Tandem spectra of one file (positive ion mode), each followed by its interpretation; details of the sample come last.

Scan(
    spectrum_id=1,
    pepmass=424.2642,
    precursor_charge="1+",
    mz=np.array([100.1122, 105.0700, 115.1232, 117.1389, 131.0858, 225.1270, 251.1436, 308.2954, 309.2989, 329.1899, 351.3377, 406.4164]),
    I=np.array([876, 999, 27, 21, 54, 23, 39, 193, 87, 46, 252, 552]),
    annotation=["", "C8H9+", "", "", "C10H11+", "", "", "", "", "C24H25O+ loss of C6H9N", "", ""]
)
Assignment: Ion formula C30H34NO+; adduct and structure open. This scan alone may not settle the call. Confidence 0.94. Observed at 586 s.

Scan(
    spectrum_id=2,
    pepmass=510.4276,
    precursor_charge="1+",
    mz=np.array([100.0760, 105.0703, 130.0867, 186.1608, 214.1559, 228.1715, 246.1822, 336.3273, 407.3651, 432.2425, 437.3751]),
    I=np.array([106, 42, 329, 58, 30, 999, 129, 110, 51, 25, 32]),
    annotation=["C5H10NO+", "C8H9+", "C6H12NO2+", "C9H20N3O+", "", "C11H22N3O2+", "C11H24N3O3+", "C22H42NO+", "C25H47N2O2+", "", ""]
)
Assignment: Best ion formula, uncertain: C29H56N3O4+. Confidence 0.78. Observed at 593 s.

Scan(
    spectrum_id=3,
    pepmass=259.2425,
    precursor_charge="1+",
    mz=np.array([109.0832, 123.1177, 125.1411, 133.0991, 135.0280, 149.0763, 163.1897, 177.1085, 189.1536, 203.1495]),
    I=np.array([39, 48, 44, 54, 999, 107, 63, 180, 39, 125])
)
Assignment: Ion formula C19H31+; adduct and structure open. This scan alone may not settle the call. Much of the strong signal is not assigned to this ion. Observed at 588 s.

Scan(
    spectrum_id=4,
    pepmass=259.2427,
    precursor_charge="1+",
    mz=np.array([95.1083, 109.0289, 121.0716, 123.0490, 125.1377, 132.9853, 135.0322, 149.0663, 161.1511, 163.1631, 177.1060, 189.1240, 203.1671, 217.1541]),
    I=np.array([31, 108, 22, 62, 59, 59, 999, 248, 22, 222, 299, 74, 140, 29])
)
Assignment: Ion formula C19H31+; adduct and structure open. This scan alone may not settle the call. Much of the strong signal is not assigned to this ion. Observed at 579 s.

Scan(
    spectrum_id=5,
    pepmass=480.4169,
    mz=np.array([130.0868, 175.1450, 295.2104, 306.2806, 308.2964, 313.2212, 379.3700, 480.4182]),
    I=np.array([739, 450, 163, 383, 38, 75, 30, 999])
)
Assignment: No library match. Candidate ion formulas, none certain: C28H54N3O3+ (score 0.76, explains 72%). If right, neutral C28H53N3O3, [M+H]+. Assuming C28H54N3O3+: assigned ions: 379.3700 C24H47N2O+, 308.2964 C20H38NO+, 306.2806 C20H36NO+, 175.1450 C8H19N2O2+, 130.0868 C6H12NO2+. Observed at 589 s.

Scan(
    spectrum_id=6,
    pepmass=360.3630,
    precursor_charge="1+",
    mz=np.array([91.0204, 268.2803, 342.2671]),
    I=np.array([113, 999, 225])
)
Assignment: Best ion formula, uncertain: C25H46N+. Much of the strong signal is not assigned to this ion. Observed at 588 s.

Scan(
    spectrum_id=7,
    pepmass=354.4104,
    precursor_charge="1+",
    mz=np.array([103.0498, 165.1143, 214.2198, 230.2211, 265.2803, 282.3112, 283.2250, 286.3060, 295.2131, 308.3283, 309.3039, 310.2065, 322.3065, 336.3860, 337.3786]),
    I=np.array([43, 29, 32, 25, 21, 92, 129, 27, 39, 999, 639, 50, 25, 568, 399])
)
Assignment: Best ion formula, uncertain: C24H52N+. Much of the strong signal is not assigned to this ion. Observed at 595 s.

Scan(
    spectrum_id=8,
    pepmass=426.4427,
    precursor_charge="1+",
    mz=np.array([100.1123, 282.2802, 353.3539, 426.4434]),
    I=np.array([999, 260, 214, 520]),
    annotation=["C6H14N+", "C18H36NO+", "C22H45N2O+ loss of C4H11N", "precursor"]
)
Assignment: Likely formula C26H55N3O ([M+H]+, ion C26H56N3O+). Confidence 0.75. Observed at 592 s.
Structure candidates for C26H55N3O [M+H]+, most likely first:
CCCCCCCCCCCCCCCC(=O)NCCN(CC)CCN(CC)CC (in silico), p=13%
something else, p=87%

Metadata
Sample origin: Homo sapiens
Instrument: LTQ Orbitrap Velos
Strain: HEK293T-ACE2
Treatment: SARS-CoV-2 infection (USA-WA1/2020)
Material: cells
Dataset: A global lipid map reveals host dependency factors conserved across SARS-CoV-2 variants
